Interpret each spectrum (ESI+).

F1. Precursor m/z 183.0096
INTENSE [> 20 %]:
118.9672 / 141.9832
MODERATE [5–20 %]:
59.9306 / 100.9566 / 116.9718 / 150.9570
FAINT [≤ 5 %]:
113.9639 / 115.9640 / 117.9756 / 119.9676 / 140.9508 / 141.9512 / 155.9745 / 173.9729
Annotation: Likely inorganic or metal-containing ion. Estimated probability 0.80. Elutes at 7.5 min.

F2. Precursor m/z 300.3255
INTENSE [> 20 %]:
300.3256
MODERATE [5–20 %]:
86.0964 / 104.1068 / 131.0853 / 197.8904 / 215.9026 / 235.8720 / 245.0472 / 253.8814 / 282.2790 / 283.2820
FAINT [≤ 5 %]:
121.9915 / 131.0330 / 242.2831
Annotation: Small ions: 104.1068 C5H14NO+, 86.0964 C5H12N+. Often a marker: 104.1068 (choline), 86.0964 (leucine or isoleucine immonium); isomers are possible. No formula scored well. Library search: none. Elutes at 6.1 min.

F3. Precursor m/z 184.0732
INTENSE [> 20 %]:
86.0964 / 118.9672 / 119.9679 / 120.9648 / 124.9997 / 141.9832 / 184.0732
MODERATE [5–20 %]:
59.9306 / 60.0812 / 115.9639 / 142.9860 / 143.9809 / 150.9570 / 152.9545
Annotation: Mass differences fit C3H9N to 124.9997, H3PO4 to 86.0964. Main product ions: 124.9997 C2H6O4P+, 86.0964 C5H12N+, 60.0812 C3H10N+. Composition C5H15NO4P+; not identified further. Much of the strong signal is not assigned to this ion. Elutes at 8.1 min.

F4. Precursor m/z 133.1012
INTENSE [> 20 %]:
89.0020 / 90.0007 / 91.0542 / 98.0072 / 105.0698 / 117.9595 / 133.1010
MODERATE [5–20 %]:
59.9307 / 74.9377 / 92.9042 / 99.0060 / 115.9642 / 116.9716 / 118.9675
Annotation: Mass differences fit C2H4 to 105.0698, C3H6 to 91.0542. Composition C10H13+; not identified further. Much of the strong signal is not assigned to this ion. Elutes at 6.7 min.

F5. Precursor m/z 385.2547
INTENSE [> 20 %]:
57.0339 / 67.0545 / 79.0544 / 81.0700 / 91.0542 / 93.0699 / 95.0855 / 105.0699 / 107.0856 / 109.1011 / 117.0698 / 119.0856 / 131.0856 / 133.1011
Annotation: Small ions: 93.0699 C7H9+, 91.0542 C7H7+, 67.0545 C5H7+. Often a marker: 91.0542 (benzyl or tropylium); isomers are possible. Formula candidates: C25H37OS+, score 0.51. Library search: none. Elutes at 5.9 min.

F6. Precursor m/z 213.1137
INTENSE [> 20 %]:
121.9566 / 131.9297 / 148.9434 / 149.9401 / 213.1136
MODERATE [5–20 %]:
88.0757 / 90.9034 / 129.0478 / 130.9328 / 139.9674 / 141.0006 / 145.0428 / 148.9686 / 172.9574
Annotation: Likely inorganic or metal-containing ion. Estimated probability 0.80. Elutes at 8.9 min.

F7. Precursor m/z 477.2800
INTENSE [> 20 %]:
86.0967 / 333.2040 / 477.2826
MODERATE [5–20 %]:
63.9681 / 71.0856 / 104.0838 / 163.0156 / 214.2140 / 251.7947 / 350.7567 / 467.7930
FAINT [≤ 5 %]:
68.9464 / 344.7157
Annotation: Small ions: 86.0967 C5H12N+, 71.0856 C5H11+. Often a marker: 86.0967 (leucine or isoleucine immonium); isomers are possible. No formula scored well. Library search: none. Elutes at 6.9 min.

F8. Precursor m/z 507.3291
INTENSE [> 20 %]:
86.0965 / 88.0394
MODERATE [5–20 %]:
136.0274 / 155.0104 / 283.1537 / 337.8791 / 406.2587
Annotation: Small ions: 88.0394 C3H6NO2+, 86.0965 C5H12N+. Often a marker: 86.0965 (leucine or isoleucine immonium); isomers are possible. No formula scored well. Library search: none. Elutes at 7.2 min.

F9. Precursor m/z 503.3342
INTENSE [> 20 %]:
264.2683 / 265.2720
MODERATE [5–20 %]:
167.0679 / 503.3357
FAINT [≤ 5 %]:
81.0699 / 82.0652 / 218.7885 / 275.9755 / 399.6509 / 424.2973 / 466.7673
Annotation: Ion formula probably C28H48NaO6+. This scan alone may not settle the call. Much of the strong signal is not assigned to this ion. Elutes at 8.3 min.

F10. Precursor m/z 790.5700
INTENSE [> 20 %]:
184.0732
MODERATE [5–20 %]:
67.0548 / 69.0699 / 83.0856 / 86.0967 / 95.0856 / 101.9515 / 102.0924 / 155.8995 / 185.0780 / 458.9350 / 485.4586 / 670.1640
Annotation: Small ions: 95.0856 C7H11+, 86.0967 C5H12N+, 83.0856 C6H11+. No formula scored well. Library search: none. Elutes at 8.0 min.

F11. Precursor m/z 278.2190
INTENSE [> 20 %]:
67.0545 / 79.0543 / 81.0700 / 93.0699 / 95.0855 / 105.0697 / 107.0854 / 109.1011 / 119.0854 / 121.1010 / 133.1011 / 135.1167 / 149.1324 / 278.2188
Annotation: Ion formula probably C18H29O2+. What was isolated is the M+1 isotope of that ion. Estimated probability 0.87. Elutes at 7.4 min.

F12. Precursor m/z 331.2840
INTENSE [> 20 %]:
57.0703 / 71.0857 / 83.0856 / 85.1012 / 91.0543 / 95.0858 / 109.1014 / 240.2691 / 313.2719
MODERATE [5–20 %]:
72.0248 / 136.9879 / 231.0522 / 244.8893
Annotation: Tentatively the lipid MG 16:0 (C19H38O4, [M+H]+). Estimated probability 0.68. Elutes at 7.7 min.

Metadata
Source: Mus musculus
Mass spectrometer: Q Exactive
Sample: material: adrenal gland; sex: female; extract: methanol-water (1:1); method: C18 reverse phase, positive ESI, Q Exactive
Title: ABX 3D Mouse Plates 17-21
Keywords: Antibiotics, mouse models
